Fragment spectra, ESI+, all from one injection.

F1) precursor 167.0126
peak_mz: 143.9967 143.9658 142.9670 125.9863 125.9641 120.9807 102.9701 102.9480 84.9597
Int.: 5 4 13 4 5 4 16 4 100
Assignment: Likely inorganic or metal-containing ion. Confidence 0.80. Observed at 284 s.

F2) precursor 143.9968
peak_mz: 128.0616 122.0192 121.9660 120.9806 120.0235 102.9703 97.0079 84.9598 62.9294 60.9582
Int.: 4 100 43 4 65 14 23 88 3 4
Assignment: Likely inorganic or metal-containing ion. A better scan would help confirm this. Confidence 0.78. Observed at 228 s.

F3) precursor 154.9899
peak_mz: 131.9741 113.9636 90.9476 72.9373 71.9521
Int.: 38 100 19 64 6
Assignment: Likely inorganic or metal-containing ion. Confidence 0.80. Observed at 277 s.

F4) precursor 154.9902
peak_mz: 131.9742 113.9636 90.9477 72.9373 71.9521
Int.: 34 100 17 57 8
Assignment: Likely inorganic or metal-containing ion. Confidence 0.80. Observed at 241 s.

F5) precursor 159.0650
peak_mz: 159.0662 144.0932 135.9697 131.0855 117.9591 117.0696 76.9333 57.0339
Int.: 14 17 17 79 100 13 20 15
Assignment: Likely inorganic or metal-containing ion. A better scan would help confirm this. Confidence 0.78. Observed at 266 s.

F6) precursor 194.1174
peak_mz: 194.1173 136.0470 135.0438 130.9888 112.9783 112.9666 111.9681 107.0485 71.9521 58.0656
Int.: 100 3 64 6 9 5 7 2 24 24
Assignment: C11H16NO2+; most likely C11H16NO2 as [M]+. No structure assigned. Confidence 0.81. Observed at 254 s.
Fragment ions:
- m/z 194.1173 C11H16NO2+ (precursor)
- m/z 135.0438 C8H7O2+ (C3H9N lost)
- m/z 58.0656 C3H8N+
Candidates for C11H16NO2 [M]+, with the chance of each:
- (4-carboxyphenyl)methyl-trimethylazanium, C[N+](C)(C)Cc1ccc(C(=O)O)cc1, p=0.48
- (3-carboxyphenyl)methyl-trimethylazanium, C[N+](C)(C)Cc1cccc(C(=O)O)c1, p=0.03
- other, p=0.49

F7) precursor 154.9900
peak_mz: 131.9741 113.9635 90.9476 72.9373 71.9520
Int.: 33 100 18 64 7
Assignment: Likely inorganic or metal-containing ion. Confidence 0.80. Observed at 264 s.

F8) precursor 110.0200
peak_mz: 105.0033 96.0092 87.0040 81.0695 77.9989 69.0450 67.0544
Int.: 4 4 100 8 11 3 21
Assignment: No formula scored well. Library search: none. Observed at 278 s.

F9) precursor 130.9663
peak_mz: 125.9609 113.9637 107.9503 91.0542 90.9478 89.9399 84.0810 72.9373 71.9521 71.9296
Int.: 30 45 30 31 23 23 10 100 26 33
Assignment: Likely inorganic or metal-containing ion. Confidence 0.80. Observed at 234 s.

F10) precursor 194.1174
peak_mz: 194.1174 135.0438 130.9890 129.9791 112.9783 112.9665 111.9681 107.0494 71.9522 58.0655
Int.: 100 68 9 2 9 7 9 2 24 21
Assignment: C11H16NO2+; most likely C11H16NO2 as [M]+. No structure assigned. Confidence 0.81. Observed at 243 s.
Fragment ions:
- m/z 194.1174 C11H16NO2+ (precursor)
- m/z 135.0438 C8H7O2+ (C3H9N lost)
- m/z 58.0655 C3H8N+
Candidates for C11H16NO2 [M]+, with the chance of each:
- (4-carboxyphenyl)methyl-trimethylazanium, C[N+](C)(C)Cc1ccc(C(=O)O)cc1, p=0.48
- (3-carboxyphenyl)methyl-trimethylazanium, C[N+](C)(C)Cc1cccc(C(=O)O)c1, p=0.03
- other, p=0.49

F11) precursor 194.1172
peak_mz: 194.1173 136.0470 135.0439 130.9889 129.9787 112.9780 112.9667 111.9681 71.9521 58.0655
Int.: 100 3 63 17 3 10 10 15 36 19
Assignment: C11H16NO2+; most likely C11H16NO2 as [M]+. No structure assigned. Observed at 265 s.

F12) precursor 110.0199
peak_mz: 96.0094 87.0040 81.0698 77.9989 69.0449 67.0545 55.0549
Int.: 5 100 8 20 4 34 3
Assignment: No formula scored well. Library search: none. Observed at 263 s.

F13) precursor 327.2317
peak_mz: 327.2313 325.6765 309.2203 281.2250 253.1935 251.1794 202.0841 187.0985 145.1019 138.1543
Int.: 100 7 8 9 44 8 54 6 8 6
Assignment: Ion formula C22H31O2+; adduct and structure open. Observed at 238 s.

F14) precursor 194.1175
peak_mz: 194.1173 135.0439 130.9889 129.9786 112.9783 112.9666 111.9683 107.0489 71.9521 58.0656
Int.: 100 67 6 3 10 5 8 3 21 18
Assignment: C11H16NO2+; most likely C11H16NO2 as [M]+. No structure assigned. Confidence 0.81. Observed at 221 s.
Fragment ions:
- m/z 194.1173 C11H16NO2+ (precursor)
- m/z 135.0439 C8H7O2+ (C3H9N lost)
- m/z 107.0489 C7H7O+ (C4H9NO lost)
- m/z 58.0656 C3H8N+
Candidates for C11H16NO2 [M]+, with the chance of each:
- (4-carboxyphenyl)methyl-trimethylazanium, C[N+](C)(C)Cc1ccc(C(=O)O)cc1, p=0.48
- (3-carboxyphenyl)methyl-trimethylazanium, C[N+](C)(C)Cc1cccc(C(=O)O)c1, p=0.03
- other, p=0.49

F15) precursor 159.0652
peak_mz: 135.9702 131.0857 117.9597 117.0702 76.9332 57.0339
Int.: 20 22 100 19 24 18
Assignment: Best ion formula, uncertain: C7H11O4+. A better scan would help confirm this. Observed at 236 s.

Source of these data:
Source: Rattus norvegicus
MS platform: Q Exactive
Study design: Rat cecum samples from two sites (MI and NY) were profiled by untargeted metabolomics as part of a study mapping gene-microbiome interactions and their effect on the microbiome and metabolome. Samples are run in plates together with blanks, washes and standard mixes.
This injection: setting: site MI; material: cecum; extract: 50% MeOH; method: C18 reverse phase, positive mode, Q Exactive
Dataset: CMI - SEED - Cecum Metabolomics
